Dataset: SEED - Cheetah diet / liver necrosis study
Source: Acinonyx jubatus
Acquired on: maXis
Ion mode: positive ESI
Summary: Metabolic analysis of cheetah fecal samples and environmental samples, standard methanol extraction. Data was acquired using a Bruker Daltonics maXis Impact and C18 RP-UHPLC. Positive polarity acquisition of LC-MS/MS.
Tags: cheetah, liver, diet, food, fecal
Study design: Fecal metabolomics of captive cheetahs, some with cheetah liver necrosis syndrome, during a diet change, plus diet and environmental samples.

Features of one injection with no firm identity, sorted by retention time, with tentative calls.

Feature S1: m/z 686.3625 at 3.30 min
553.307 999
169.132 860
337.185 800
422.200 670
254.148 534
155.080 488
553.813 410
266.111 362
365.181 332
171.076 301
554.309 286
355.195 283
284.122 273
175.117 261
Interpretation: No formula scored well. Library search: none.

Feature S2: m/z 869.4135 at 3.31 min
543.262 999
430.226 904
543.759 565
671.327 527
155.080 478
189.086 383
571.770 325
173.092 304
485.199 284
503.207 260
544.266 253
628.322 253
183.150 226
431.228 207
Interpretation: No formula scored well. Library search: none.

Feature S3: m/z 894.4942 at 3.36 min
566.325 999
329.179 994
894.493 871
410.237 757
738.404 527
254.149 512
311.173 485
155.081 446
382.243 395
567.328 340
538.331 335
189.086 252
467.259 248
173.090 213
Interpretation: No formula scored well. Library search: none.

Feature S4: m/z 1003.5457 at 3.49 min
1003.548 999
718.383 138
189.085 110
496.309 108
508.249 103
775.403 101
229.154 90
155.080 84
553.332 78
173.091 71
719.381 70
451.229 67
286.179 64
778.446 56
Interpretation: No formula scored well. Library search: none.

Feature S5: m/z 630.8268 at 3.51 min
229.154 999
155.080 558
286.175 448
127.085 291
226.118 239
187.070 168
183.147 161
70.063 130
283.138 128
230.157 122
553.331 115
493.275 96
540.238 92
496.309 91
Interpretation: Fragments with one fitting formula: 70.063 C4H8N+. No formula scored well. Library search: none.

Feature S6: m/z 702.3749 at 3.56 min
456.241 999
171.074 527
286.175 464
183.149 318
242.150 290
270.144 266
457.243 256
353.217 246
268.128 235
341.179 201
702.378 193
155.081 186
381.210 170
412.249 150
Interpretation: No formula scored well. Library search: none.

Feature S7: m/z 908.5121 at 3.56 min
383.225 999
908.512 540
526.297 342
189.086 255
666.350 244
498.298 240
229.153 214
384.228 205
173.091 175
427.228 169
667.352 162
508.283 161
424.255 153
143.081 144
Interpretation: No formula scored well. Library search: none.

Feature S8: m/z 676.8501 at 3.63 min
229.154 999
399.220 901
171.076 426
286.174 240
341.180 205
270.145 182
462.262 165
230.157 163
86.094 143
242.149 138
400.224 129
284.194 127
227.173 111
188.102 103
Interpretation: Fragments with one fitting formula: 86.094 C5H12N+. No formula scored well. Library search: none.

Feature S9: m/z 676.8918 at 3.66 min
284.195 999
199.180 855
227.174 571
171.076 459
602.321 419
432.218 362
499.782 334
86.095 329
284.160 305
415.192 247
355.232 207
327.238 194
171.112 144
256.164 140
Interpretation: Fragments with one fitting formula: 86.095 C5H12N+. Commonly read as 86.095 (leucine or isoleucine immonium), though other structures fit. No formula scored well. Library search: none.

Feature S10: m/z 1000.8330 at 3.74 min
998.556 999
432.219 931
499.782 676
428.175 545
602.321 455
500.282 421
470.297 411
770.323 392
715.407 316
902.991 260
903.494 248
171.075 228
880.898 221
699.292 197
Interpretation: Best ion formula, uncertain: C65H110NO6+. Some main peaks are unassigned, so the spectrum may be mixed.

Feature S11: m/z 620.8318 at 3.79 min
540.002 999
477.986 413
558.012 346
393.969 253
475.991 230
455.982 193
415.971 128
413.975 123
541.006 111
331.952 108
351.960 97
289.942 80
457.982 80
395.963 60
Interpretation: Reads as inorganic or metal-containing ion.

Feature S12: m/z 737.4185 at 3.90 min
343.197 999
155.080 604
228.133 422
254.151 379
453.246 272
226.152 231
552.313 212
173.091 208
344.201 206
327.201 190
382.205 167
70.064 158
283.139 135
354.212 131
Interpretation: Fragments with one fitting formula: 70.064 C4H8N+. Commonly read as 70.064 (proline immonium), though other structures fit. No formula scored well. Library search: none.

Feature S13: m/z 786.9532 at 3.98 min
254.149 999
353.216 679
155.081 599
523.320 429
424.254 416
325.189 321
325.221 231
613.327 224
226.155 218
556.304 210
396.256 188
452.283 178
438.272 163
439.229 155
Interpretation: No formula scored well. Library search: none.

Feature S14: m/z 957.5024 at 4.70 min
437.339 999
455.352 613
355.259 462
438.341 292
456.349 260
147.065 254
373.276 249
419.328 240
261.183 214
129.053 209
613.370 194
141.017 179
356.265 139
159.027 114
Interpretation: C48H77O19+; most likely C48H76O19 as [M+H]+. No structure assigned.
Annotated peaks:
129.053 C6H9O3+
141.017 C6H5O4+
147.065 C6H11O4+
159.027 C6H7O5+
261.183 C17H25O2+
355.259 C24H35O2+
373.276 C24H37O3+
419.328 C30H43O+
437.339 C30H45O2+
455.352 C30H47O3+
